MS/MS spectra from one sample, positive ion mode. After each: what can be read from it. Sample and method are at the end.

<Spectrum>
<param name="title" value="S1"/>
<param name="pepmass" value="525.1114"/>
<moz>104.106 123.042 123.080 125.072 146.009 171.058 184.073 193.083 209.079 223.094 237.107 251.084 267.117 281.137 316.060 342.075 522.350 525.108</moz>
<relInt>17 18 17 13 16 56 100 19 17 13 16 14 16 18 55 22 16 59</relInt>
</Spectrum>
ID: Fragments with one fitting formula: 104.106 C5H14NO+. No formula scored well. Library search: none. tR 433 s.

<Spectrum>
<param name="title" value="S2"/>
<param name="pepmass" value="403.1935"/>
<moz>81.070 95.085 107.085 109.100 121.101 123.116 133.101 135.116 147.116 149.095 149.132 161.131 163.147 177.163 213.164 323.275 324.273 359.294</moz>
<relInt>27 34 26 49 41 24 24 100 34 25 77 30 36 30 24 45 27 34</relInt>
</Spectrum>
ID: Fragments with one fitting formula: 163.147 C12H19+, 161.131 C12H17+, 149.132 C11H17+, 147.116 C11H15+, 135.116 C10H15+, 123.116 C9H15+, 109.100 C8H13+, 107.085 C8H11+, 95.085 C7H11+, 81.070 C6H9+. Tentative formulas, best first: C23H31O4S+ (72% of fragment height). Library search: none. tR 444 s.

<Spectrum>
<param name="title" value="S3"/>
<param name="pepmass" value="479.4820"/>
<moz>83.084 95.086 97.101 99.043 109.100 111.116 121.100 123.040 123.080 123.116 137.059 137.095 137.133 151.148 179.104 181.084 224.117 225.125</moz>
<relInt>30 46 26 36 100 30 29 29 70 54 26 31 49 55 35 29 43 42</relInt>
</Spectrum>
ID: Fragments with one fitting formula: 137.095 C9H13O+, 123.116 C9H15+, 111.116 C8H15+, 109.100 C8H13+, 99.043 C5H7O2+, 97.101 C7H13+, 95.086 C7H11+. No formula scored well. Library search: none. tR 653 s.

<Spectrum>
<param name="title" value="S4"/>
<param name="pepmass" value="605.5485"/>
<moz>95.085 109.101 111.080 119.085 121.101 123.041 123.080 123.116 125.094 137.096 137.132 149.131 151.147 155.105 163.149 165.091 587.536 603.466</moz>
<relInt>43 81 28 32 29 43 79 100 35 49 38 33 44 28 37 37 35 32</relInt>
<ion>"C7H11+" "C8H13+" "C7H11O+" "C9H11+" "" "" "" "C9H15+" "" "C9H13O+" "C10H17+" "C11H17+" "C11H19+" "C9H15O2+" "" "C10H13O2+" "C39H71O3+" ""</ion>
</Spectrum>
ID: Ion formula probably C39H73O4+. tR 653 s.

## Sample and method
Source given for the study: Homo sapiens
Acquired on: maXis
This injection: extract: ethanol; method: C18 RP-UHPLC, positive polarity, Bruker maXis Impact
Dataset: CIAO C18-LC-MS/MS Positive Polarity
